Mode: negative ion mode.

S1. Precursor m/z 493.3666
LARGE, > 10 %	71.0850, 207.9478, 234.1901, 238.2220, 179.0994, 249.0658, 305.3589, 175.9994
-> Tentative composition C26H54O6P-. Much of the strong signal is not assigned to this ion. CE 27.5.

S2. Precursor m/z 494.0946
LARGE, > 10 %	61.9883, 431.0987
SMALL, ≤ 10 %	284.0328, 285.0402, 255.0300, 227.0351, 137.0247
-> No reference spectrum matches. Ranked ion formulas (unconfirmed): C21H20NO13-, score 0.88; C22H24NO8S2-, score 0.09. Under C21H20NO13-: assigned ions: 285.0402 C15H9O6-, 227.0351 C13H7O4-. CE 27.5.

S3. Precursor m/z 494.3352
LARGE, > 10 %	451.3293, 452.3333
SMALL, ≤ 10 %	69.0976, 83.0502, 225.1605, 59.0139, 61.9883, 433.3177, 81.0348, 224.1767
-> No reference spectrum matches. No confident formula. Losses from the precursor: HNCO to 451.3293. Low-mass fragments fit 83.0502 C5H7O-. CE 27.5.

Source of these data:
Study organism: Schisandra chinensis
MS platform: Q Exactive
Title: Reference metabolome of Schisandra chinensis, several tissues, redundant spectra removed
